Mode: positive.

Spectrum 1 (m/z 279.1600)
95.0852, 708 (C7H11+); 109.1009, 514 (C8H13+); 121.1011, 122 (C9H13+); 123.1167, 496 (C9H15+); 135.1169, 174 (C10H15+); 137.1325, 483 (C10H17+); 147.1169, 109 (C11H15+); 149.0232, 999 (C8H5O3+); 149.1325, 130 (C11H17+); 151.1482, 214 (C11H19+); 173.1325, 187 (C13H17+); 177.1273, 132 (C12H17O+); 181.1224, 110 (C11H17O2+ loss of C5H6O2); 195.1378, 180 (C12H19O2+ loss of C4H4O2); 209.1533, 250 (C13H21O2+ loss of C3H2O2); 223.1693, 170 (C14H23O2+ loss of C2O2); 243.2104, 154; 261.2214, 398
C16H23O4+; most likely C16H22O4 as [M+H]+. No structure assigned. Likely class: Benzene and substituted derivatives. Estimated probability 0.96. Eluted at 520 s.
Possible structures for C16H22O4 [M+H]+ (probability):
  Dibutyl phthalate, CCCCOC(=O)c1ccccc1C(=O)OCCCC 30%
  Diisobutyl phthalate, CC(C)COC(=O)c1ccccc1C(=O)OCC(C)C 10%
  MEHP, CCCCC(CC)COC(=O)c1ccccc1C(=O)O 4%
  none of these 56%

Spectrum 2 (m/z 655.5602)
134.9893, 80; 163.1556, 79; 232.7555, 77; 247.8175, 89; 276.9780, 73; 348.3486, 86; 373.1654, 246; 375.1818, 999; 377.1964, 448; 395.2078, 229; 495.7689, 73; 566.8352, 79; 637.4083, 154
Best ion formula, uncertain: C38H75N2O6+. A better scan would help confirm this. Eluted at 523 s.

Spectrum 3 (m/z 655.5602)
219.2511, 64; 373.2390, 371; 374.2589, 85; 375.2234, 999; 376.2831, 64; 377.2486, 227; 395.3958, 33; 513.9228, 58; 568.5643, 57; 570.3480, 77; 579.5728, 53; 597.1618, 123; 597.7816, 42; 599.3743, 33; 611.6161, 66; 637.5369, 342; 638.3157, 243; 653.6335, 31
Best ion formula, uncertain: C38H75N2O6+. A better scan would help confirm this. Eluted at 524 s.

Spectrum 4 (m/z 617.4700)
319.2240, 7; 335.2197, 10 (C18H32NaO4+); 337.2349, 127 (C18H34NaO4+); 339.2502, 171 (C18H36NaO4+); 617.4745, 999 (C36H66NaO6+ precursor)
Best ion formula, uncertain: C36H66NaO6+. Estimated probability 0.68. Eluted at 527 s.

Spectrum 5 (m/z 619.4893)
337.2349, 44 (C18H34NaO4+); 339.2502, 737 (C18H36NaO4+); 619.4904, 999 (C36H68NaO6+ precursor)
Best ion formula, uncertain: C36H68NaO6+. Estimated probability 0.61. Eluted at 529 s.

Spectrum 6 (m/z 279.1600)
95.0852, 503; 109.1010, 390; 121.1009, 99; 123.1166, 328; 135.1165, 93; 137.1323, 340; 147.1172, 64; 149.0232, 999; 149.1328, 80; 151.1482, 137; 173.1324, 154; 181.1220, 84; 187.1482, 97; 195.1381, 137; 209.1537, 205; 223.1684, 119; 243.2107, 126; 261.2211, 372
By mass alone: 173.1324 C13H17+, 151.1482 C11H19+, 149.1328 C11H17+, 147.1172 C11H15+, 137.1323 C10H17+, 135.1165 C10H15+, 123.1166 C9H15+, 121.1009 C9H13+, 109.1010 C8H13+, 95.0852 C7H11+. No confident formula. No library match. Eluted at 531 s.

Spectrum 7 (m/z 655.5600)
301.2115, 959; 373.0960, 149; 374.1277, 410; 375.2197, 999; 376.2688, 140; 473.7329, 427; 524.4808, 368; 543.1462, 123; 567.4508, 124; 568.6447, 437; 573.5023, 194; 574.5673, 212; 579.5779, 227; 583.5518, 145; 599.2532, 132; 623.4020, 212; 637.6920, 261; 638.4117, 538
Best ion formula, uncertain: C38H75N2O6+. A better scan would help confirm this. Eluted at 532 s.

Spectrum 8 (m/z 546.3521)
104.1067, 100 (C5H14NO+); 146.9817, 916 (C2H5NaO4P+); 341.3048, 610 (C21H41O3+); 487.2789, 999 (C23H45NaO7P+ loss of C3H9N); 546.3538, 178 (C26H54NNaO7P+ precursor)
Probably LPC 18:0, C26H54NO7P, as [M+Na]+. Estimated probability 0.74. Eluted at 536 s.

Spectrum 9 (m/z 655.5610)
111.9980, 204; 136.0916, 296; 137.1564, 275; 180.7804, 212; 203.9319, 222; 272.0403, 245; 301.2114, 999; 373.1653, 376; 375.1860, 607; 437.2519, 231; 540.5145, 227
Best ion formula, uncertain: C38H75N2O6+. A better scan would help confirm this. Eluted at 541 s.

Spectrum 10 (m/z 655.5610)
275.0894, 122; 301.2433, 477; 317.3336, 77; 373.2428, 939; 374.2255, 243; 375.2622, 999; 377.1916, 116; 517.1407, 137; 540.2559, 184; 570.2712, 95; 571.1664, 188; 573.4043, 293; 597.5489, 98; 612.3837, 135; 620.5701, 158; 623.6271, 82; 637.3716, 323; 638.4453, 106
Best ion formula, uncertain: C38H75N2O6+. A better scan would help confirm this. Eluted at 541 s.

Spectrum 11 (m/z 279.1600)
95.0853, 431 (C7H11+); 109.1009, 243 (C8H13+); 121.1014, 75 (C9H13+); 123.1168, 277 (C9H15+); 135.1168, 84 (C10H15+); 137.1325, 247 (C10H17+); 147.1167, 59 (C11H15+); 149.0233, 999 (C8H5O3+); 149.1331, 74 (C11H17+); 151.1480, 96 (C11H19+); 163.1115, 65 (C11H15O+); 173.1330, 113 (C13H17+); 181.1220, 67 (C11H17O2+ loss of C5H6O2); 195.1383, 107 (C12H19O2+ loss of C4H4O2); 209.1540, 131 (C13H21O2+ loss of C3H2O2); 223.1686, 101 (C14H23O2+ loss of C2O2); 243.2108, 93; 261.2213, 284
C16H23O4+; most likely C16H22O4 as [M+H]+. No structure assigned. Likely class: Benzene and substituted derivatives. Estimated probability 0.98. Eluted at 541 s.
Possible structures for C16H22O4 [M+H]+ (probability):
  Dibutyl phthalate, CCCCOC(=O)c1ccccc1C(=O)OCCCC 30%
  Diisobutyl phthalate, CC(C)COC(=O)c1ccccc1C(=O)OCC(C)C 10%
  MEHP, CCCCC(CC)COC(=O)c1ccccc1C(=O)O 4%
  none of these 56%

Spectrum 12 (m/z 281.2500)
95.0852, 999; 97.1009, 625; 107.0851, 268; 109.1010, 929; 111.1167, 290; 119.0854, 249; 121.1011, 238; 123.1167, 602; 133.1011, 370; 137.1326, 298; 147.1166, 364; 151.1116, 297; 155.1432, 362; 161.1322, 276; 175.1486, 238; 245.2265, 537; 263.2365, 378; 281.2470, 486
No confident formula. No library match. Eluted at 544 s.

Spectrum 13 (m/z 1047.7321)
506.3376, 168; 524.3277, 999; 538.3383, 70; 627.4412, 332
Best ion formula, uncertain: C52H109N2O14P2+. Much of the strong signal is not assigned to this ion. Eluted at 550 s.

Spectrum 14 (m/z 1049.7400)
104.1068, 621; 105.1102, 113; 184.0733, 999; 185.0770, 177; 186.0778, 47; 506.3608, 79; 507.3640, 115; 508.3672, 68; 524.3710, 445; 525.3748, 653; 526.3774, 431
Best ion formula, uncertain: C52H109N2O14P2+. The selected precursor is its M+2 isotope peak. Eluted at 552 s.

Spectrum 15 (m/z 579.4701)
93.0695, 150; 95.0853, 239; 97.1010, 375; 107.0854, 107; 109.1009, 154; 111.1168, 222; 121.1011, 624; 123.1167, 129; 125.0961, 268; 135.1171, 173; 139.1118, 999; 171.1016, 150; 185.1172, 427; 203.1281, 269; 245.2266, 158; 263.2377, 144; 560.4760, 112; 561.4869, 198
By mass alone: 171.1016 C9H15O3+, 139.1118 C9H15O+, 135.1171 C10H15+, 125.0961 C8H13O+, 123.1167 C9H15+, 121.1011 C9H13+, 111.1168 C8H15+, 109.1009 C8H13+, 107.0854 C8H11+, 97.1010 C7H13+, 95.0853 C7H11+, 93.0695 C7H9+. Candidate ion formulas, none certain: C34H63N2O5+, score 0.26. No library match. Eluted at 555 s.

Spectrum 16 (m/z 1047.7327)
104.1068, 591 (C5H14NO+); 184.0733, 951 (C5H15NO4P+); 258.1092, 35; 506.3608, 200; 524.3707, 999
Ion formula C52H109N2O14P2+; adduct and structure open. Likely class: Glycerophospholipids. Estimated probability 0.99. Eluted at 560 s.

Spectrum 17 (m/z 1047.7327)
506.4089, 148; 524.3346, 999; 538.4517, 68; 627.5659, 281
Ion formula C52H109N2O14P2+; adduct and structure open. A better scan would help confirm this. Much of the strong signal is not assigned to this ion. Eluted at 560 s.

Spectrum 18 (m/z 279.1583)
95.0853, 363 (C7H11+); 107.0855, 50 (C8H11+); 109.1010, 260 (C8H13+); 121.1012, 75 (C9H13+); 123.1167, 194 (C9H15+); 135.1170, 88 (C10H15+); 137.1323, 175 (C10H17+); 147.1171, 50 (C11H15+); 149.0232, 999 (C8H5O3+); 149.1328, 63 (C11H17+); 151.1482, 88 (C11H19+); 173.1326, 91 (C13H17+); 181.1222, 56 (C11H17O2+ loss of C5H6O2); 195.1381, 79 (C12H19O2+ loss of C4H4O2); 209.1539, 77 (C13H21O2+ loss of C3H2O2); 223.1697, 66 (C14H23O2+ loss of C2O2); 243.2112, 59; 261.2209, 195
C16H23O4+; most likely C16H22O4 as [M+H]+. No structure assigned. Likely class: Benzene and substituted derivatives. Estimated probability 0.98. Eluted at 562 s.
Possible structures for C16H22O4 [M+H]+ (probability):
  Dibutyl phthalate, CCCCOC(=O)c1ccccc1C(=O)OCCCC 30%
  Diisobutyl phthalate, CC(C)COC(=O)c1ccccc1C(=O)OCC(C)C 10%
  MEHP, CCCCC(CC)COC(=O)c1ccccc1C(=O)O 4%
  none of these 56%

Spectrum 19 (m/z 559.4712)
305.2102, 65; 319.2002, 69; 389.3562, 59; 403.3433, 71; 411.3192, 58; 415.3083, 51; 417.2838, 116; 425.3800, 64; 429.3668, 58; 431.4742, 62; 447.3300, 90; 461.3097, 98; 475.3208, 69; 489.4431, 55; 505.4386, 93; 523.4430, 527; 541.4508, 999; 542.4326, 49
Best ion formula, uncertain: C36H63O4+. A better scan would help confirm this. Eluted at 572 s.

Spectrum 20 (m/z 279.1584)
93.0694, 61 (C7H9+); 95.0853, 433 (C7H11+); 109.1009, 308 (C8H13+); 121.1009, 72 (C9H13+); 123.1166, 223 (C9H15+); 135.1168, 105 (C10H15+); 137.1325, 255 (C10H17+); 149.0232, 999 (C8H5O3+); 149.1329, 56 (C11H17+); 151.1481, 82 (C11H19+); 173.1321, 93 (C13H17+); 177.1277, 63 (C12H17O+); 191.1433, 63 (C13H19O+ loss of C3H4O3); 195.1382, 85 (C12H19O2+ loss of C4H4O2); 209.1530, 87 (C13H21O2+ loss of C3H2O2); 223.1698, 79 (C14H23O2+ loss of C2O2); 243.2102, 64; 261.2212, 207
C16H23O4+; most likely C16H22O4 as [M+H]+. No structure assigned. Likely class: Benzene and substituted derivatives. Estimated probability 0.97. Eluted at 573 s.
Possible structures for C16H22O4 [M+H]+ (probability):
  Dibutyl phthalate, CCCCOC(=O)c1ccccc1C(=O)OCCCC 30%
  Diisobutyl phthalate, CC(C)COC(=O)c1ccccc1C(=O)OCC(C)C 10%
  MEHP, CCCCC(CC)COC(=O)c1ccccc1C(=O)O 4%
  none of these 56%

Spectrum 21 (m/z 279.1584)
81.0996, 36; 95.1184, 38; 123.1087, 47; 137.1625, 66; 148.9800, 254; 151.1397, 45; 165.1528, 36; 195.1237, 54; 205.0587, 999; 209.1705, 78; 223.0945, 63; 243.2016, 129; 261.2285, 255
Ion formula C16H23O4+; adduct and structure open. A better scan would help confirm this. Much of the strong signal is not assigned to this ion. Eluted at 574 s.

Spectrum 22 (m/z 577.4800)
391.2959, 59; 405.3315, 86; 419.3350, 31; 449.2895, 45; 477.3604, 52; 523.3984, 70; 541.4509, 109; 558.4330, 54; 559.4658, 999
Ion formula C36H65O5+; adduct and structure open. A better scan would help confirm this. Eluted at 575 s.

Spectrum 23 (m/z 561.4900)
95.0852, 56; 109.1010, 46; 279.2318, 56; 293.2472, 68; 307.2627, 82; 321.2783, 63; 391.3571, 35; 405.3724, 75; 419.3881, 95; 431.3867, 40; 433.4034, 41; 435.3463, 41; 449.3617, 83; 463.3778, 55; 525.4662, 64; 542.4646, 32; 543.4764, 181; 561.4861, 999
By mass alone: 109.1010 C8H13+, 95.0852 C7H11+. No confident formula. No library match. Eluted at 575 s.

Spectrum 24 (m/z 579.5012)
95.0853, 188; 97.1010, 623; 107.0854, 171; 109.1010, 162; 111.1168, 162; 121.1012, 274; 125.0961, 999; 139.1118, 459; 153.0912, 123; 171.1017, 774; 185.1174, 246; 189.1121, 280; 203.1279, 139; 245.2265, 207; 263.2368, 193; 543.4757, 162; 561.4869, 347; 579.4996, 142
By mass alone: 171.1017 C9H15O3+, 153.0912 C9H13O2+, 139.1118 C9H15O+, 125.0961 C8H13O+, 121.1012 C9H13+, 111.1168 C8H15+, 109.1010 C8H13+, 107.0854 C8H11+, 97.1010 C7H13+, 95.0853 C7H11+. No confident formula. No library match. Eluted at 578 s.

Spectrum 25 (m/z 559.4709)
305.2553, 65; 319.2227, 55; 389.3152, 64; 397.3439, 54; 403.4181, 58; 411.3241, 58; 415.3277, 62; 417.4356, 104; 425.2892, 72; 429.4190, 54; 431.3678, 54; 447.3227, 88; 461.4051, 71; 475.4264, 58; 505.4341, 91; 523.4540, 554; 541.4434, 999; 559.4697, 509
Ion formula C36H63O4+; adduct and structure open. A better scan would help confirm this. Eluted at 579 s.

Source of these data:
Organism: Homo sapiens
Instrument: LTQ Velos ETD
Preparation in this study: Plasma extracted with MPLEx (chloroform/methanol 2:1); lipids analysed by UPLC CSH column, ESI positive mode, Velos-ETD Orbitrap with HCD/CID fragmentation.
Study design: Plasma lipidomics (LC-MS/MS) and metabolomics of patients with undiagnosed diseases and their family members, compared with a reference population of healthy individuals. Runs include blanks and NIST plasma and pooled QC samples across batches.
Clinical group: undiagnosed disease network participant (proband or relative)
Method: LC-MS/MS lipidomics, positive mode
Material: blood plasma
Project: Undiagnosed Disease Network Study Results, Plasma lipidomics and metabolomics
